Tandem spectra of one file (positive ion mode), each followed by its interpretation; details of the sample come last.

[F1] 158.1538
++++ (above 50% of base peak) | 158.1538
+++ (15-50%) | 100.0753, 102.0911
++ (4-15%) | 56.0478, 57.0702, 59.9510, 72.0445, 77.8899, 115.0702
[M+H]+ of C9H19NO; best candidate, uncertain: N,N-dibutylformamide, CCCCN(C=O)CCCC. Estimated probability 0.57. RT = 10.8 min.
Candidates for C9H19NO [M+H]+, with the chance of each: N,N-dibutylformamide, CCCCN(C=O)CCCC: 0.57; other: 0.43
Peak formulas, by exact mass: 57.0702 C4H9+; 72.0445 C3H6NO+ loss of C6H14; 100.0753 C5H10NO+ loss of C4H10; 102.0911 C5H12NO+ loss of C4H8; 158.1538 precursor

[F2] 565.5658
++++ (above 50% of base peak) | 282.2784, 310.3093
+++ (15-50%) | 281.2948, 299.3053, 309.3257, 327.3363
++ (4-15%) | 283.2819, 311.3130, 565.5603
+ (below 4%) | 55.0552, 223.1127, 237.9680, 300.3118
[M+H]+ of C36H72N2O2; a weak lead is N-[2-(hexadecanoylamino)ethyl]octadecanamide, CCCCCCCCCCCCCCCCCC(=O)NCCNC(=O)CCCCCCCCCCCCCCC or something close to it. Estimated probability 0.52. RT = 4.5 min.
Candidates for C36H72N2O2 [M+H]+, with the chance of each: N-[2-(hexadecanoylamino)ethyl]octadecanamide, CCCCCCCCCCCCCCCCCC(=O)NCCNC(=O)CCCCCCCCCCCCCCC: 0.43; other: 0.57
Peak formulas, by exact mass: 281.2948 C18H37N2+; 282.2784 C18H36NO+; 299.3053 C18H39N2O+; 309.3257 C20H41N2+; 310.3093 C20H40NO+; 327.3363 C20H43N2O+; 565.5603 precursor

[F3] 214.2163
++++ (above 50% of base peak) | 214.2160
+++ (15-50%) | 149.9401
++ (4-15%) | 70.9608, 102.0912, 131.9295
Ion formula probably C13H28NO+. The call may need more than this one scan. RT = 10.6 min

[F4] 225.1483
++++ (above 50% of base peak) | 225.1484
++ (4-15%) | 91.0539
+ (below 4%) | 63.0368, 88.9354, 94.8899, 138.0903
Ion formula probably C13H21O3+. RT = 10.4 min

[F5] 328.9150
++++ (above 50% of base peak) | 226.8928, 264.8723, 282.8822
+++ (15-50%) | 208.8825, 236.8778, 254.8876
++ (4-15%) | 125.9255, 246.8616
Likely inorganic or metal-containing ion. Estimated probability 0.80. RT = 14.3 min

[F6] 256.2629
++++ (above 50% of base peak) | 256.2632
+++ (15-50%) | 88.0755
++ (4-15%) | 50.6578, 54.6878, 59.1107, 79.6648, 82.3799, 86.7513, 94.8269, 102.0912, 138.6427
Ion C16H34NO+, likely [M+H]+ of C16H33NO; structure open. RT = 2.8 min

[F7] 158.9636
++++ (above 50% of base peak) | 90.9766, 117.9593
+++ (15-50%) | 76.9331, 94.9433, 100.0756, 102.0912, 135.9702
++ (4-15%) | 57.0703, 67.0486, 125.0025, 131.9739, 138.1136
Likely inorganic or metal-containing ion. Estimated probability 0.80. RT = 2.2 min

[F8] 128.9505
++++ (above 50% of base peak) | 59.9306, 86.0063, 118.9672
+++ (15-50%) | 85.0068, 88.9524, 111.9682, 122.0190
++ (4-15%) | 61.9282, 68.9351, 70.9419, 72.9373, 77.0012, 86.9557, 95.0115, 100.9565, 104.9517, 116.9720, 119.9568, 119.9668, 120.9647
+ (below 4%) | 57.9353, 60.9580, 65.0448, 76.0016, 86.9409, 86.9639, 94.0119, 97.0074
Likely inorganic or metal-containing ion. Estimated probability 0.80. RT = 14.3 min

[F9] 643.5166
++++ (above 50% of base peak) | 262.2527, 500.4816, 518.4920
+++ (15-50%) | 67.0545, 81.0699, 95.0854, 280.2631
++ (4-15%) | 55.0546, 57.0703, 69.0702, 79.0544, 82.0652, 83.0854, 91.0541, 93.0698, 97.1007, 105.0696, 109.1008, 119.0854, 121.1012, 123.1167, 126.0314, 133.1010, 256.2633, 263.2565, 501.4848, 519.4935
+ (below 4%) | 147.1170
Ion C36H72N2O5P+, likely [M+H]+ of C36H71N2O5P; structure open. Class: Sphingolipids. Estimated probability 0.87. RT = 2.6 min.
Candidates for C36H71N2O5P [M+H]+, with the chance of each: CCCCCCCCCC=CCCC=CC(O)C(COP(=O)(O)CCN)NC(=O)CCCCCCCCCCCCCCC: 0.46; other: 0.54
Peak formulas, by exact mass: 55.0546 C4H7+; 57.0703 C4H9+; 67.0545 C5H7+; 69.0702 C5H9+; 79.0544 C6H7+; 81.0699 C6H9+; 82.0652 C5H8N+; 83.0854 C6H11+; 91.0541 C7H7+; 93.0698 C7H9+; 95.0854 C7H11+; 97.1007 C7H13+; 105.0696 C8H9+; 109.1008 C8H13+; 119.0854 C9H11+; 121.1012 C9H13+; 123.1167 C9H15+; 126.0314 C2H9NO3P+; 133.1010 C10H13+; 256.2633 C16H34NO+; 262.2527 C18H32N+; 280.2631 C18H34NO+; 500.4816 C34H62NO+; 518.4920 C34H64NO2+

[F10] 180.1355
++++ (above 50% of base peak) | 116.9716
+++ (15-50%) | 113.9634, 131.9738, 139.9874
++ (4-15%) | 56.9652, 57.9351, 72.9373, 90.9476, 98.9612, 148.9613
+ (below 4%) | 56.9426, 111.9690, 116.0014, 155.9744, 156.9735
Composition C9H19NNaO+; not identified further. Another ion of the same compound would help confirm this. Some main peaks are unassigned, so the spectrum may be mixed. RT = 10.4 min

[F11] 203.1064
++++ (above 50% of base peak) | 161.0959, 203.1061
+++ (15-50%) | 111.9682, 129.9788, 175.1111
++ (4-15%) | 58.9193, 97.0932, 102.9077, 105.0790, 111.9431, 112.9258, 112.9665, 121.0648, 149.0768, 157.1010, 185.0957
Composition C13H15O2+; not identified further. A better scan would help confirm this. Estimated probability 0.98. RT = 2.6 min.
Peak formulas, by exact mass: 121.0648 C8H9O+ loss of C5H6O; 157.1010 C12H13+ loss of CH2O2; 161.0959 C11H13O+ loss of C2H2O; 175.1111 C12H15O+ loss of CO; 185.0957 C13H13O+ loss of H2O; 203.1061 precursor

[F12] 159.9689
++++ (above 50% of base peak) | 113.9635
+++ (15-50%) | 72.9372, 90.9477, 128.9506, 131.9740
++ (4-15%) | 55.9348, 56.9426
Likely inorganic or metal-containing ion. Estimated probability 0.80. RT = 0.2 min

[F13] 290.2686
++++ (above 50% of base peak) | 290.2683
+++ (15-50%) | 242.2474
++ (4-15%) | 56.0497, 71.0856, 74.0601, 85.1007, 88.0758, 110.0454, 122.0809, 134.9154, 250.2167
[M+H]+ of C16H35NO3; a weak lead is N,N-bis(2-hydroxyethyl)dodecan-1-amine oxide, CCCCCCCCCCCC[N+]([O-])(CCO)CCO or something close to it. Class: Organonitrogen compounds. Estimated probability 0.51. RT = 13.9 min.
Candidates for C16H35NO3 [M+H]+, with the chance of each: N,N-bis(2-hydroxyethyl)dodecan-1-amine oxide, CCCCCCCCCCCC[N+]([O-])(CCO)CCO: 0.29; other: 0.71
Peak formulas, by exact mass: 56.0497 C3H6N+; 71.0856 C5H11+; 74.0601 C3H8NO+; 85.1007 C6H13+; 88.0758 C4H10NO+; 122.0809 C4H12NO3+; 242.2474 C15H32NO+ loss of CH4O2; 290.2683 precursor

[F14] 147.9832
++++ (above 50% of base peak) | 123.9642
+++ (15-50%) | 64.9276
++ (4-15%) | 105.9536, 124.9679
Likely inorganic or metal-containing ion. Estimated probability 0.80. RT = 3.8 min

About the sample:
Acquired on: Q Exactive
Run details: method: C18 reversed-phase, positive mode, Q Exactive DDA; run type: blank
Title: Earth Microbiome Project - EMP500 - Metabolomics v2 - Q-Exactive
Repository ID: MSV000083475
